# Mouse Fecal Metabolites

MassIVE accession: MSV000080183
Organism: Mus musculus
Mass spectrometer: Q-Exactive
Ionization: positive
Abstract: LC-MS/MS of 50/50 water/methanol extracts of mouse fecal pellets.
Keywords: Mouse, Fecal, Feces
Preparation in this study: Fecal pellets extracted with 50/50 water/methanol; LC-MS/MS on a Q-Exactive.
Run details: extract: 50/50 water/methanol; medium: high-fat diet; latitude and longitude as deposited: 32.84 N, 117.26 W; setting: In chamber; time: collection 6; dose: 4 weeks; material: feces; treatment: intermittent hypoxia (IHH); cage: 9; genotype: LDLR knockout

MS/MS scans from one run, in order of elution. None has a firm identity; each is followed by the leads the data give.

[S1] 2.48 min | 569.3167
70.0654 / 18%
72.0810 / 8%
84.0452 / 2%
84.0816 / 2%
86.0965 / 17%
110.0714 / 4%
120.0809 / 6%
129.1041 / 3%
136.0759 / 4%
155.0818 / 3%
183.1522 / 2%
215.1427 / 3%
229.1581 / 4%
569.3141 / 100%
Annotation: Fragments with one fitting formula: 120.0809 C8H10N+, 86.0965 C5H12N+, 84.0816 C5H10N+, 84.0452 C4H6NO+, 72.0810 C4H10N+, 70.0654 C4H8N+. Formula: undetermined. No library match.

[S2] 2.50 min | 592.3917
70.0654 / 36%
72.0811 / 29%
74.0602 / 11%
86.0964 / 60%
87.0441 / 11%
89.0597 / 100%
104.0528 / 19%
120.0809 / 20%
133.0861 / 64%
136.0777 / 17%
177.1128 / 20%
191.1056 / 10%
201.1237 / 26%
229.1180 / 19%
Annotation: Fragments with one fitting formula: 120.0809 C8H10N+, 89.0597 C4H9O2+, 87.0441 C4H7O2+, 86.0964 C5H12N+, 74.0602 C3H8NO+, 72.0811 C4H10N+, 70.0654 C4H8N+. Formula: undetermined. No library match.

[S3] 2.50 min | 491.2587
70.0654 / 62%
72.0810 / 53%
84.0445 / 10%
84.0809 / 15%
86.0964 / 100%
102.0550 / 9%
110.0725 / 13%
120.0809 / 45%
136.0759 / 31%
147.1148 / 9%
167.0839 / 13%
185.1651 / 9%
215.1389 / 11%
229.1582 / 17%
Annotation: Fragments with one fitting formula: 120.0809 C8H10N+, 102.0550 C4H8NO2+, 86.0964 C5H12N+, 84.0809 C5H10N+, 84.0445 C4H6NO+, 72.0810 C4H10N+, 70.0654 C4H8N+. Formula: undetermined. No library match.

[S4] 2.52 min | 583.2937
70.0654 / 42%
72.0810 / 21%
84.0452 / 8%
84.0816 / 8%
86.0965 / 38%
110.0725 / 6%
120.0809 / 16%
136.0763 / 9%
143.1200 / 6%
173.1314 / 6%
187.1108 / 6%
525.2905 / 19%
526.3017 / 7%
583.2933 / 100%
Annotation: Fragments with one fitting formula: 120.0809 C8H10N+, 86.0965 C5H12N+, 84.0816 C5H10N+, 84.0452 C4H6NO+, 72.0810 C4H10N+, 70.0654 C4H8N+. Formula: undetermined. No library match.

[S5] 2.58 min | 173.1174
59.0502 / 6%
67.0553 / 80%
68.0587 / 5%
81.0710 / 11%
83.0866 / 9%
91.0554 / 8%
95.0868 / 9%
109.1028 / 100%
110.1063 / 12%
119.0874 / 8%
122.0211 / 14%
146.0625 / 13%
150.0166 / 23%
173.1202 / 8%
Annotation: The ion is C9H17O3+. A better scan would help confirm this. Much of the strong signal is not assigned to this ion.

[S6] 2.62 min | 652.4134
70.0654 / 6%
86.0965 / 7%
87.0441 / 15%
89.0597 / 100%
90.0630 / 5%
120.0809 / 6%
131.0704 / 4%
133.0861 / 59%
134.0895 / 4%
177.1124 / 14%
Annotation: Ion formula probably C28H62NO15+. Likely class: Organooxygen compounds. Confidence 0.90.
Peaks: 87.0441 C4H7O2+; 89.0597 C4H9O2+; 131.0704 C6H11O3+; 133.0861 C6H13O3+; 177.1124 C8H17O4+

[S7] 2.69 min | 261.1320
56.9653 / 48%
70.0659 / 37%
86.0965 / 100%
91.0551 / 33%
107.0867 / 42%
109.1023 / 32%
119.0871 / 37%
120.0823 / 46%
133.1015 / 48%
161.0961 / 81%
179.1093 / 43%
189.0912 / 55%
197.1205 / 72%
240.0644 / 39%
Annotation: Fragments with one fitting formula: 133.1015 C10H13+, 109.1023 C8H13+, 107.0867 C8H11+, 91.0551 C7H7+, 86.0965 C5H12N+, 70.0659 C4H8N+. Formula: undetermined. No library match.

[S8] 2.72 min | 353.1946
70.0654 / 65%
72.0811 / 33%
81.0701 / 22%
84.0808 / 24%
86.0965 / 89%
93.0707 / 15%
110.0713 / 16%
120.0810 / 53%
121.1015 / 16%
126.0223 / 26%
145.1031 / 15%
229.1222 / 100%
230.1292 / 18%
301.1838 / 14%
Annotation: Fragments with one fitting formula: 121.1015 C9H13+, 120.0810 C8H10N+, 93.0707 C7H9+, 86.0965 C5H12N+, 84.0808 C5H10N+, 81.0701 C6H9+, 72.0811 C4H10N+, 70.0654 C4H8N+. Formula: undetermined. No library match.

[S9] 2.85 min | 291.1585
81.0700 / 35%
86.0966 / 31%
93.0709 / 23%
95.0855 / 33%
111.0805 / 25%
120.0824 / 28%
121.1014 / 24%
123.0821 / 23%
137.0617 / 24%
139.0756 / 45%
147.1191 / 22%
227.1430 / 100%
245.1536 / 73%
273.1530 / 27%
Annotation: Precursor loses CH2O2 to 245.1536, CH2O2 + H2O to 227.1430. Fragments with one fitting formula: 121.1014 C9H13+, 95.0855 C7H11+, 93.0709 C7H9+, 86.0966 C5H12N+, 81.0700 C6H9+. Formula: undetermined. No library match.

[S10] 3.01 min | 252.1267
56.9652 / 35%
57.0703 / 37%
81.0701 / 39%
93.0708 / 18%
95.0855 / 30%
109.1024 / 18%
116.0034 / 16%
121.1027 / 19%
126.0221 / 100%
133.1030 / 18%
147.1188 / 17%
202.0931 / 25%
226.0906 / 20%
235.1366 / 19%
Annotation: Ion formula probably C10H22NO4S+. Another ion of the same compound would help confirm this. Confidence 0.81.
Peaks: 57.0703 C4H9+ (C6H13NO4S lost); 81.0701 C6H9+ (C4H13NO4S lost); 93.0708 C7H9+ (C3H13NO4S lost); 95.0855 C7H11+ (C3H11NO4S lost); 109.1024 C8H13+ (C2H9NO4S lost); 126.0221 C2H8NO3S+ (C8H14O lost)

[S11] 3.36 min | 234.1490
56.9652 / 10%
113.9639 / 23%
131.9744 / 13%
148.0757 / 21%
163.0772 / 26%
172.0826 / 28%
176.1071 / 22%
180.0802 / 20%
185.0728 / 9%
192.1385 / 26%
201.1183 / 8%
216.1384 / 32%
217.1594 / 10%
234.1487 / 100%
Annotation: The ion is C14H20NO2+.

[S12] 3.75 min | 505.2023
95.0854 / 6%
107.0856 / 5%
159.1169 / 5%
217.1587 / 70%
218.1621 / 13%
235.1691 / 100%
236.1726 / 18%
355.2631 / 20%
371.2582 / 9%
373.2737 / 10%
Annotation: Fragments with one fitting formula: 159.1169 C12H15+, 95.0854 C7H11+. Formula: undetermined. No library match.

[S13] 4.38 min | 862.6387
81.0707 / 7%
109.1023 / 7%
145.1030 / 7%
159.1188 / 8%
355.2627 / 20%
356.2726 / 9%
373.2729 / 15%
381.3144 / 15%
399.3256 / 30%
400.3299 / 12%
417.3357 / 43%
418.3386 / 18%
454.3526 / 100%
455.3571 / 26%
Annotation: Fragments with one fitting formula: 109.1023 C8H13+, 81.0707 C6H9+. Formula: undetermined. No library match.

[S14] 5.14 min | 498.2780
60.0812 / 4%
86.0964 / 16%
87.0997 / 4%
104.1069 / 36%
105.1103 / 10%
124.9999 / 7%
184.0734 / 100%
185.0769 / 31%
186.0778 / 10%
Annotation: Tentatively the lipid LPS 16:0 (C22H44NO9P, [M+H]+). Confidence 0.63.
Peaks: 60.0812 C3H10N+; 86.0964 C5H12N+; 104.1069 C5H14NO+; 124.9999 C2H6O4P+; 184.0734 C5H15NO4P+

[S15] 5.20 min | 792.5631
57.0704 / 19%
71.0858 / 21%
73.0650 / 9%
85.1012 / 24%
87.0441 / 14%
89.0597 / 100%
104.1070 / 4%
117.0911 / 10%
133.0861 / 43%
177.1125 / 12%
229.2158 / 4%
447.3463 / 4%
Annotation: [M+NH4]+ of C38H78O15; probably CCCCCCCCCCOCCOCCOCCOCCOCCOCCOCCOCCOCCOCCOCCOCCOCCOCCO or a near isomer. Likely class: Organooxygen compounds. Confidence 0.71.
Possible structures for C38H78O15 [M+NH4]+ (probability): CCCCCCCCCCOCCOCCOCCOCCOCCOCCOCCOCCOCCOCCOCCOCCOCCOCCO: 71%; none of these: 29%
Peaks: 57.0704 C4H9+; 71.0858 C5H11+; 73.0650 C4H9O+; 85.1012 C6H13+; 87.0441 C4H7O2+; 89.0597 C4H9O2+; 117.0911 C6H13O2+; 133.0861 C6H13O3+; 177.1125 C8H17O4+; 229.2158 C14H29O2+

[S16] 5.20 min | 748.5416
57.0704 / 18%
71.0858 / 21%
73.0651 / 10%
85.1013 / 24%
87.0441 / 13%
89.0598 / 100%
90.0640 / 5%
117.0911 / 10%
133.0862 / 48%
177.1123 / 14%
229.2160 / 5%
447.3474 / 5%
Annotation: Tentatively CCCCCCCCCCOCCOCCOCCOCCOCCOCCOCCOCCOCCOCCOCCOCCOCCO or a related isomer (C36H74O14, [M+NH4]+). Likely class: Organooxygen compounds. Confidence 0.60.
Possible structures for C36H74O14 [M+NH4]+ (probability): CCCCCCCCCCOCCOCCOCCOCCOCCOCCOCCOCCOCCOCCOCCOCCOCCO: 60%; none of these: 40%
Peaks: 57.0704 C4H9+; 71.0858 C5H11+; 73.0651 C4H9O+; 85.1013 C6H13+; 87.0441 C4H7O2+; 89.0598 C4H9O2+; 117.0911 C6H13O2+; 133.0862 C6H13O3+; 177.1123 C8H17O4+; 229.2160 C14H29O2+

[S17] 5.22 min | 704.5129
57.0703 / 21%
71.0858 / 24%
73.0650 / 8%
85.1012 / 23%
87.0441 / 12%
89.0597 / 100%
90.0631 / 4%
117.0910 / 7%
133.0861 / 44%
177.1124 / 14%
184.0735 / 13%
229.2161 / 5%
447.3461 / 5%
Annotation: Tentatively CCCCCCCCCCOCCOCCOCCOCCOCCOCCOCCOCCOCCOCCOCCOCCO or a related isomer (C34H70O13, [M+NH4]+). Likely class: Organooxygen compounds. Confidence 0.57.
Possible structures for C34H70O13 [M+NH4]+ (probability): CCCCCCCCCCOCCOCCOCCOCCOCCOCCOCCOCCOCCOCCOCCOCCO: 57%; none of these: 43%
Peaks: 57.0703 C4H9+; 71.0858 C5H11+; 73.0650 C4H9O+; 85.1012 C6H13+; 87.0441 C4H7O2+; 89.0597 C4H9O2+; 117.0910 C6H13O2+; 133.0861 C6H13O3+; 177.1124 C8H17O4+; 184.0735 C9H12O4+•; 229.2161 C14H29O2+

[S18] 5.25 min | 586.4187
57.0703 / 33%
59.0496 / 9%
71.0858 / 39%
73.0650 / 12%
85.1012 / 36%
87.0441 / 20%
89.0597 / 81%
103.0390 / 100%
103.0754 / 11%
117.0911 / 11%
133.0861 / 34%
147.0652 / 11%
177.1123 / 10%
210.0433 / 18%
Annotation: Tentatively CCCCCCCCCCOCCOCCOCCOCCOCCOCCOCCOCCOCC(=O)O or a related isomer (C28H56O11, [M+NH4]+). Likely class: Carboxylic acids and derivatives. Confidence 0.69.
Possible structures for C28H56O11 [M+NH4]+ (probability): CCCCCCCCCCOCCOCCOCCOCCOCCOCCOCCOCCOCC(=O)O: 69%; none of these: 31%
Peaks: 57.0703 C4H9+; 59.0496 C3H7O+; 71.0858 C5H11+; 73.0650 C4H9O+; 85.1012 C6H13+; 87.0441 C4H7O2+; 89.0597 C4H9O2+; 103.0390 C4H7O3+; 103.0754 C5H11O2+; 117.0911 C6H13O2+; 133.0861 C6H13O3+; 147.0652 C6H11O4+; 177.1123 C8H17O4+

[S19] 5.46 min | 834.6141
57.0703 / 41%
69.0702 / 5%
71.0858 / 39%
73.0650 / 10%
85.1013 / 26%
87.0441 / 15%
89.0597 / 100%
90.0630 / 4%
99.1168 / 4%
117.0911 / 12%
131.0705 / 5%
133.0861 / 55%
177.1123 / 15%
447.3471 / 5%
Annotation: C41H88NO15+; most likely C41H84O15 as [M+NH4]+. No structure assigned. Likely class: Organooxygen compounds. Confidence 0.83.
Possible structures for C41H84O15 [M+NH4]+ (probability): CCCCCCCCCCCCCOCCOCCOCCOCCOCCOCCOCCOCCOCCOCCOCCOCCOCCOCCO: 28%; CC(C)CCCCCCCCCCOCCOCCOCCOCCOCCOCCOCCOCCOCCOCCOCCOCCOCCOCCO: 6%; none of these: 66%
Peaks: 57.0703 C4H9+; 69.0702 C5H9+; 71.0858 C5H11+; 73.0650 C4H9O+; 85.1013 C6H13+; 87.0441 C4H7O2+; 89.0597 C4H9O2+; 99.1168 C7H15+; 117.0911 C6H13O2+; 131.0705 C6H11O3+; 133.0861 C6H13O3+; 177.1123 C8H17O4+; 447.3471 C28H47O4+

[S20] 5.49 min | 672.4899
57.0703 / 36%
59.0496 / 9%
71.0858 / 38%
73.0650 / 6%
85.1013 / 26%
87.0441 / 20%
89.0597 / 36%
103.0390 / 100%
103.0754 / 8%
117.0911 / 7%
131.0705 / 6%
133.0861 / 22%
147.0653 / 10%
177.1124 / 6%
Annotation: Tentatively CCCCCCCCCCCCCOCCOCCOCCOCCOCCOCCOCCOCCOCCOCC(=O)O or a related isomer (C33H66O12, [M+NH4]+). Likely class: Carboxylic acids and derivatives. Confidence 0.53.
Possible structures for C33H66O12 [M+NH4]+ (probability): CCCCCCCCCCCCCOCCOCCOCCOCCOCCOCCOCCOCCOCCOCC(=O)O: 53%; none of these: 47%
Peaks: 57.0703 C4H9+; 59.0496 C3H7O+; 71.0858 C5H11+; 73.0650 C4H9O+; 85.1013 C6H13+; 87.0441 C4H7O2+; 89.0597 C4H9O2+; 103.0390 C4H7O3+; 103.0754 C5H11O2+; 117.0911 C6H13O2+; 131.0705 C6H11O3+; 133.0861 C6H13O3+; 147.0653 C6H11O4+; 177.1124 C8H17O4+

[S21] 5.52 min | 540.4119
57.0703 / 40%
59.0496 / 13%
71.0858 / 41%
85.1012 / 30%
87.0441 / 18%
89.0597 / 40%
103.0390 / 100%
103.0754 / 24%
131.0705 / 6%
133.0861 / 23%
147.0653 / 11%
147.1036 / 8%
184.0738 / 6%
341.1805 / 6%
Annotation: Tentatively CCCCCCCCCCCCCOCCOCCOCCOCCOCCOCCOCC(=O)O or a related isomer (C27H54O9, [M+NH4]+). Likely class: Carboxylic acids and derivatives. Confidence 0.68.
Possible structures for C27H54O9 [M+NH4]+ (probability): CCCCCCCCCCCCCOCCOCCOCCOCCOCCOCCOCC(=O)O: 68%; none of these: 32%
Peaks: 57.0703 C4H9+; 59.0496 C3H7O+; 71.0858 C5H11+; 85.1012 C6H13+; 87.0441 C4H7O2+; 89.0597 C4H9O2+; 103.0390 C4H7O3+; 103.0754 C5H11O2+; 131.0705 C6H11O3+; 133.0861 C6H13O3+; 147.0653 C6H11O4+; 341.1805 C14H29O9+ (C13H29N lost)

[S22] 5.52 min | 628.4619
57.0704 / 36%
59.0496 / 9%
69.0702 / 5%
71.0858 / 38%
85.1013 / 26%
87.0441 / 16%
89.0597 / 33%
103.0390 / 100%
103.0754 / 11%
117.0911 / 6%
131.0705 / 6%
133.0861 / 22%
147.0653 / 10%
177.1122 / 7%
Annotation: Tentatively CCCCCCCCCCCCCOCCOCCOCCOCCOCCOCCOCCOCCOCC(=O)O or a related isomer (C31H62O11, [M+NH4]+). Likely class: Carboxylic acids and derivatives. Confidence 0.57.
Possible structures for C31H62O11 [M+NH4]+ (probability): CCCCCCCCCCCCCOCCOCCOCCOCCOCCOCCOCCOCCOCC(=O)O: 57%; none of these: 43%
Peaks: 57.0704 C4H9+; 59.0496 C3H7O+; 69.0702 C5H9+; 71.0858 C5H11+; 85.1013 C6H13+; 87.0441 C4H7O2+; 89.0597 C4H9O2+; 103.0390 C4H7O3+; 103.0754 C5H11O2+; 117.0911 C6H13O2+; 131.0705 C6H11O3+; 133.0861 C6H13O3+; 147.0653 C6H11O4+; 177.1122 C8H17O4+

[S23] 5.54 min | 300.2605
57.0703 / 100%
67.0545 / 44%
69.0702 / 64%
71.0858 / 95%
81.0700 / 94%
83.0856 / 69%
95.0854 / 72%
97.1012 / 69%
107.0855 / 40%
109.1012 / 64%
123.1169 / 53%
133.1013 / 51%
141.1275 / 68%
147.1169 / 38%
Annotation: C18H35O3+; most likely C18H34O3 as [M+H]+. No structure assigned. Likely class: Fatty Acyls. What was isolated is the M+1 isotope of that ion. Confidence 0.75.

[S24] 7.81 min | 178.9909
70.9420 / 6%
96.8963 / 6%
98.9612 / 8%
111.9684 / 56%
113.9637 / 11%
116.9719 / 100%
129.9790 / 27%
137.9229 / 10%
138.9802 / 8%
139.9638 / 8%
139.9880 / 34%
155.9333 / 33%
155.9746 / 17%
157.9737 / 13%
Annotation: Reads as inorganic or metal-containing ion. Confidence 0.80.
